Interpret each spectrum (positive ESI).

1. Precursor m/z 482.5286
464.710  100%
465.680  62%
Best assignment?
Composition C32H68NO+; not identified further. This scan alone may not settle the call. RT = 63.5 min

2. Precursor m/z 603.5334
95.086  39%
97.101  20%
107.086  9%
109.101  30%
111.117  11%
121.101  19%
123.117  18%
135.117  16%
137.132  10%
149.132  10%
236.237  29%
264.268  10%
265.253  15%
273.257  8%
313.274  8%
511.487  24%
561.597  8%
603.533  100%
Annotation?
C39H71O4+; most likely C39H72O5 as [M+H-H2O]+. No structure assigned. Likely class: Glycerolipids. RT = 63.5 min.
Peak assignments: 95.086 = C7H11+; 97.101 = C7H13+; 107.086 = C8H11+; 109.101 = C8H13+; 111.117 = C8H15+; 121.101 = C9H13+; 123.117 = C9H15+; 135.117 = C10H15+; 137.132 = C10H17+; 149.132 = C11H17+; 265.253 = C18H33O+; 273.257 = C20H33+; 313.274 = C19H37O3+; 511.487 = C36H63O+; 603.533 = C39H71O4+ precursor

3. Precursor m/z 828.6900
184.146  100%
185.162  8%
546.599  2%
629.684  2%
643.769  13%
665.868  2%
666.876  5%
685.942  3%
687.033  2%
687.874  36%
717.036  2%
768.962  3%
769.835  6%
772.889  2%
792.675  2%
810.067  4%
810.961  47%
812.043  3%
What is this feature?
Best ion formula, uncertain: C48H94NO9+. This ion alone may not settle the call. RT = 63.6 min

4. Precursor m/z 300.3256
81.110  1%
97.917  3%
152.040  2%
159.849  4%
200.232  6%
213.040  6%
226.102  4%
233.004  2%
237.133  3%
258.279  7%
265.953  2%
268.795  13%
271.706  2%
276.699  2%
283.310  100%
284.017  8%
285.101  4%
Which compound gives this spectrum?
Best ion formula, uncertain: C19H42NO+. This scan alone may not settle the call. Some main peaks are unassigned, so the spectrum may be mixed. RT = 63.6 min

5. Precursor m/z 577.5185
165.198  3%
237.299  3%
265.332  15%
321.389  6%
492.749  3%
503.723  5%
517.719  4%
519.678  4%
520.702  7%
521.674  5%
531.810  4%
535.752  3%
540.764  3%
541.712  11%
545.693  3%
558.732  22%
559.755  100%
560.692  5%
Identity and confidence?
Composition C37H69O4+; not identified further. This scan alone may not settle the call. RT = 63.7 min

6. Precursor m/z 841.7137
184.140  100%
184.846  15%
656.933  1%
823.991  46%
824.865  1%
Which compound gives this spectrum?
Best ion formula, uncertain: C49H98N2O6P+. This ion alone may not settle the call. Some main peaks are unassigned, so the spectrum may be mixed. RT = 63.8 min

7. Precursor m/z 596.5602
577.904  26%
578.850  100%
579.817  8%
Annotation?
Best ion formula, uncertain: C37H74NO4+. RT = 63.8 min

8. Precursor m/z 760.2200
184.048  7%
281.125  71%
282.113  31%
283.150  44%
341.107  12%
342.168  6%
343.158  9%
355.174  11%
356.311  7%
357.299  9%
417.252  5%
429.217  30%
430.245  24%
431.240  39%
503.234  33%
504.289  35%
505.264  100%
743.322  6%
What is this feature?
Reads as siloxane background ion. This scan alone may not settle the call. RT = 63.9 min

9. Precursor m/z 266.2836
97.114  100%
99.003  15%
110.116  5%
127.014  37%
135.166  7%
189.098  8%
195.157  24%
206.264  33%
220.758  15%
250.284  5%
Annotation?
Best ion formula, uncertain: C18H36N+. Some main peaks are unassigned, so the spectrum may be mixed. RT = 64.0 min

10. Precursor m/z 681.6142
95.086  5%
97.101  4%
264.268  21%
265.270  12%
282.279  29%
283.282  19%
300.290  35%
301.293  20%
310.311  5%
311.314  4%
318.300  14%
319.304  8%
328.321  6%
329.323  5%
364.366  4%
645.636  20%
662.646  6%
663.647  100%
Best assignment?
Best ion formula, uncertain: C41H81N2O5+. This ion alone may not settle the call. Some main peaks are unassigned, so the spectrum may be mixed. RT = 64.1 min

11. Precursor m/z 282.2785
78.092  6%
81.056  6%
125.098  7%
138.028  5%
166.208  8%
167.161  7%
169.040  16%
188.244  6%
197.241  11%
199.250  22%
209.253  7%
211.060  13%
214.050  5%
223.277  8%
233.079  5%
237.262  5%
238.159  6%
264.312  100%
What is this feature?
Best ion formula, uncertain: C18H36NO+. Some main peaks are unassigned, so the spectrum may be mixed. RT = 64.1 min

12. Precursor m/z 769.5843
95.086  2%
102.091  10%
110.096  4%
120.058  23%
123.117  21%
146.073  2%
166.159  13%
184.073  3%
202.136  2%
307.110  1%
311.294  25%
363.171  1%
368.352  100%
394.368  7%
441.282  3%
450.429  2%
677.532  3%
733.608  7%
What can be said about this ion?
Small ions: 166.159 C11H20N+, 123.117 C9H15+. No confident formula. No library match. RT = 64.2 min

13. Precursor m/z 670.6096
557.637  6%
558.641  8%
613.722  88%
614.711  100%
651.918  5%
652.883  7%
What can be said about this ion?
Best ion formula, uncertain: C42H81NNaO3+. This ion alone may not settle the call. RT = 64.3 min

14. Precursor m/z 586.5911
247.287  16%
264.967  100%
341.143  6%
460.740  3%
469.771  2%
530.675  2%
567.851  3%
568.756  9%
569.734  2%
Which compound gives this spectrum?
Best ion formula, uncertain: C40H76NO+. This ion alone may not settle the call. RT = 64.3 min

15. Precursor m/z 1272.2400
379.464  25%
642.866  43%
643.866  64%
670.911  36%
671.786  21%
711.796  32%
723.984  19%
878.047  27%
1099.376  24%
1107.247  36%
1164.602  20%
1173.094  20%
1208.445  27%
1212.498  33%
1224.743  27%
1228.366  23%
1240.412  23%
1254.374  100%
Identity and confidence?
Best ion formula, uncertain: C82H163N2O6+. This ion alone may not settle the call. Some main peaks are unassigned, so the spectrum may be mixed. RT = 64.4 min

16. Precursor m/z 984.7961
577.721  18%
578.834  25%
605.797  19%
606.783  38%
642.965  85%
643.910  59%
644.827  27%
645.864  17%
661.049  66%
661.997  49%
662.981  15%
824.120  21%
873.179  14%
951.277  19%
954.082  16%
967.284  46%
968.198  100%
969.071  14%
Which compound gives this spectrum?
Best ion formula, uncertain: C64H106NO6+. This scan alone may not settle the call. Some main peaks are unassigned, so the spectrum may be mixed. RT = 64.4 min

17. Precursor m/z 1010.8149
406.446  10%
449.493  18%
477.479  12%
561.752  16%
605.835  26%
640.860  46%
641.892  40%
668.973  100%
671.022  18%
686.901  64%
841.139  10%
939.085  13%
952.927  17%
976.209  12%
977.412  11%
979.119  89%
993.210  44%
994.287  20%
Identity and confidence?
Best ion formula, uncertain: C66H108NO6+. Some main peaks are unassigned, so the spectrum may be mixed. RT = 64.5 min

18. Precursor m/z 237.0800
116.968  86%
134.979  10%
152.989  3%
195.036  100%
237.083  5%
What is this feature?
Likely calcium adduct ion: CaC8H21O3S+. RT = 64.7 min

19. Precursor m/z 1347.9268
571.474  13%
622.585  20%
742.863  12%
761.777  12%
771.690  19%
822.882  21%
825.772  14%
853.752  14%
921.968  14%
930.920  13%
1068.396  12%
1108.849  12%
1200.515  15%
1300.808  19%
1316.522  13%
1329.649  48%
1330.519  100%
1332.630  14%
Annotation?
Best ion formula, uncertain: C71H138NaO17P2+. Some main peaks are unassigned, so the spectrum may be mixed. RT = 64.8 min

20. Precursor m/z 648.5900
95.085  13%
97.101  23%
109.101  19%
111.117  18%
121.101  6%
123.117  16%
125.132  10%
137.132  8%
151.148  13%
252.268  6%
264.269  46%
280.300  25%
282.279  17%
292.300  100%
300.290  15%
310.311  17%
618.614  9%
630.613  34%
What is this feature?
Best ion formula, uncertain: C39H79NNaO4+. This ion alone may not settle the call. RT = 64.9 min.
Peak assignments: 95.085 = C7H11+; 97.101 = C7H13+; 109.101 = C8H13+; 111.117 = C8H15+; 121.101 = C9H13+; 123.117 = C9H15+; 125.132 = C9H17+; 137.132 = C10H17+; 151.148 = C11H19+; 252.268 = C17H34N+; 264.269 = C18H34N+; 280.300 = C19H38N+; 282.279 = C18H36NO+; 292.300 = C20H38N+; 300.290 = C18H38NO2+; 310.311 = C20H40NO+

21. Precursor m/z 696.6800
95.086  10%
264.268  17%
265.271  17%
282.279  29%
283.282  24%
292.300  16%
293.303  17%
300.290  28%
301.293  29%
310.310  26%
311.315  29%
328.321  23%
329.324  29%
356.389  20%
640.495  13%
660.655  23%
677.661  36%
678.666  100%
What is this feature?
Best ion formula, uncertain: C44H90NO4+. This scan alone may not settle the call. RT = 65.0 min

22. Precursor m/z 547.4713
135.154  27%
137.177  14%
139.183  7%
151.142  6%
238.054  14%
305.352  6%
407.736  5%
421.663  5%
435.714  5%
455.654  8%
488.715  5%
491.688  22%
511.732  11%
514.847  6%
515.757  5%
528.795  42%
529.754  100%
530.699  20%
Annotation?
Composition C35H63O4+; not identified further. This scan alone may not settle the call. RT = 65.1 min

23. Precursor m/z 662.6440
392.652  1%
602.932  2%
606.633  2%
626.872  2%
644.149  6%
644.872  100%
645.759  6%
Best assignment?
Composition C43H84NO3+; not identified further. This scan alone may not settle the call. Some main peaks are unassigned, so the spectrum may be mixed. RT = 65.1 min

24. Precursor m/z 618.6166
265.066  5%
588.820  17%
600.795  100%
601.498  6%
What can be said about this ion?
Composition C41H80NO2+; not identified further. This scan alone may not settle the call. Some main peaks are unassigned, so the spectrum may be mixed. RT = 65.1 min

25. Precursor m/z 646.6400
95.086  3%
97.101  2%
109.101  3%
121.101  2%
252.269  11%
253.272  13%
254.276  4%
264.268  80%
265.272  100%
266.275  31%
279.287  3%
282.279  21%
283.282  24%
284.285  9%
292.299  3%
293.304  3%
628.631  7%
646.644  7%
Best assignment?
Best ion formula, uncertain: C43H82NO2+. The selected precursor is its M+2 isotope peak. RT = 65.2 min

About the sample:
Sample origin: Homo sapiens
Acquired on: LTQ Orbitrap Velos
Material: primary human airway epithelial cells
Method: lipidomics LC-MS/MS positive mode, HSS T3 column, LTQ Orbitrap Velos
Time: 48 h
Treatment: icMERS-CoV infection
Study: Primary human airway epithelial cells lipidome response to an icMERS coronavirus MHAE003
